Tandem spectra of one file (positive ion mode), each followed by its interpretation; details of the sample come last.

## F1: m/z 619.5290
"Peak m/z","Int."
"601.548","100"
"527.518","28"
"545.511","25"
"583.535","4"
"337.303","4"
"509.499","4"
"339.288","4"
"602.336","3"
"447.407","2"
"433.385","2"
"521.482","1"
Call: Likely inorganic or metal-containing ion. (p = 0.80). Elutes at 22.6 min.

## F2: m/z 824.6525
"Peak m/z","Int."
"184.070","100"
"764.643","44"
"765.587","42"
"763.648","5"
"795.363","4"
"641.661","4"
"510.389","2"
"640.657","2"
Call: Best ion formula, uncertain: C48H91NO7P+. Elutes at 22.7 min.

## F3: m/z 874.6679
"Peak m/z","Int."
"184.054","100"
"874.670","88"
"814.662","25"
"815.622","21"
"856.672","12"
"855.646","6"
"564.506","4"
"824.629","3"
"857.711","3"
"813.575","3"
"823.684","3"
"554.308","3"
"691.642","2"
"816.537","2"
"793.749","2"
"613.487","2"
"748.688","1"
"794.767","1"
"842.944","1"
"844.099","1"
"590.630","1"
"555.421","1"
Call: Ion formula C52H93NO7P+; adduct and structure open. This scan alone may not settle the call. Elutes at 22.7 min.

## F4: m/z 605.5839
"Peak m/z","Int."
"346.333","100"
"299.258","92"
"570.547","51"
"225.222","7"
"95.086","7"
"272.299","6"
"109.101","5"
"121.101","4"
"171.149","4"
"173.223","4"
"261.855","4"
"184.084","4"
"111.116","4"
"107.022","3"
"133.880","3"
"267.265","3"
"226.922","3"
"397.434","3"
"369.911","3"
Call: Likely inorganic or metal-containing ion. This scan alone may not settle the call. (p = 0.78). Elutes at 22.7 min.

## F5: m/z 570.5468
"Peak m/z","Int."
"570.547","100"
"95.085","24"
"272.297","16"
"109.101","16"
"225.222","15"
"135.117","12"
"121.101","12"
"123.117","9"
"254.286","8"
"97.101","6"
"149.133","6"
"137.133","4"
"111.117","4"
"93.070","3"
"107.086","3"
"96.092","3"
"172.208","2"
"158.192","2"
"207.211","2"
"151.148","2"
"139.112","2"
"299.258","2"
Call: Small ions: 135.117 C10H15+, 123.117 C9H15+, 121.101 C9H13+, 109.101 C8H13+, 95.085 C7H11+. Elutes at 22.7 min.

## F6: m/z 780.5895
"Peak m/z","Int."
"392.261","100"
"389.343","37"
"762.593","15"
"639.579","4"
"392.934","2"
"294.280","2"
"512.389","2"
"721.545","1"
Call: Best ion formula, uncertain: C45H83NO7P+. This scan alone may not settle the call. Elutes at 22.8 min.

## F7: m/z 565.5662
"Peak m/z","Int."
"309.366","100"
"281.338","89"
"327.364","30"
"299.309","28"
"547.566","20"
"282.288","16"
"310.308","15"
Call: Ion formula C36H73N2O2+; adduct and structure open. This scan alone may not settle the call. Some main peaks are unassigned, so the spectrum may be mixed. Elutes at 22.9 min.

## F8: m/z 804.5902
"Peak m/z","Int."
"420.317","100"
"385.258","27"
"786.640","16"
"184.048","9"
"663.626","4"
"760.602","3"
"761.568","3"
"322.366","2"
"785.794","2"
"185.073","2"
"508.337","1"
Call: Best ion formula, uncertain: C47H83NO7P+. Elutes at 22.9 min.

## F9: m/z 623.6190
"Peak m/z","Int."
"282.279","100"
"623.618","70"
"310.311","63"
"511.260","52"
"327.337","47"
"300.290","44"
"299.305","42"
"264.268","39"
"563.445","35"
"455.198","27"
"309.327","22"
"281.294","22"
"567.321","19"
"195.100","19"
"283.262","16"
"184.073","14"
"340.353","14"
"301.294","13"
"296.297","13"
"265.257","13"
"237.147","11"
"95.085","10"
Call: Likely inorganic or metal-containing ion. This scan alone may not settle the call. (p = 0.78). Elutes at 22.9 min.

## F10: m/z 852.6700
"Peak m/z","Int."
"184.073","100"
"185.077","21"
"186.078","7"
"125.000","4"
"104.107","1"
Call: A weak lead: PC O-42:5, C50H92NO7P, [M+H]+. The selected precursor is its M+2 isotope peak. (p = 0.66). Elutes at 23.0 min.

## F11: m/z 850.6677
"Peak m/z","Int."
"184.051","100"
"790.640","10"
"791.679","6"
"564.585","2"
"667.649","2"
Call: Best ion formula, uncertain: C50H93NO7P+. This scan alone may not settle the call. (p = 0.87). Elutes at 23.1 min.

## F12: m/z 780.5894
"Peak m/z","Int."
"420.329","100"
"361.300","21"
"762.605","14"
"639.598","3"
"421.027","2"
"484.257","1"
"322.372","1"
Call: Best ion formula, uncertain: C45H83NO7P+. This scan alone may not settle the call. Elutes at 23.1 min.

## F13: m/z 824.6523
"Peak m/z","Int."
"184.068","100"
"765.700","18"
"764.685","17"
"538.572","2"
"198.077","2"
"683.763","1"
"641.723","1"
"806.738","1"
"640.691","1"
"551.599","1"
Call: Best ion formula, uncertain: C48H91NO7P+. This scan alone may not settle the call. Some main peaks are unassigned, so the spectrum may be mixed. Elutes at 23.1 min.

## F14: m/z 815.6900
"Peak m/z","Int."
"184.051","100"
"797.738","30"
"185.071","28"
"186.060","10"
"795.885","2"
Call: A weak lead: SM 42:2;O2, C47H93N2O6P, [M+H]+. The selected precursor is its M+2 isotope peak. (p = 0.57). Elutes at 23.3 min.

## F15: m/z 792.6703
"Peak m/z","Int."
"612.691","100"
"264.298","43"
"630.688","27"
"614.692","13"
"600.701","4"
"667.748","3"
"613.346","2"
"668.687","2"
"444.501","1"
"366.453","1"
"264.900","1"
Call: Ion formula C48H90NO7+; adduct and structure open. This scan alone may not settle the call. Some main peaks are unassigned, so the spectrum may be mixed. Elutes at 23.5 min.

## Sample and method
Species: Homo sapiens
Instrument: LTQ Velos ETD
Study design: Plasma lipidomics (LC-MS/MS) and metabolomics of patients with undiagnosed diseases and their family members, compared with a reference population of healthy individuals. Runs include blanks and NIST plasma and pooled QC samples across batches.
Method: LC-MS/MS lipidomics, positive mode
Material: blood plasma
Study: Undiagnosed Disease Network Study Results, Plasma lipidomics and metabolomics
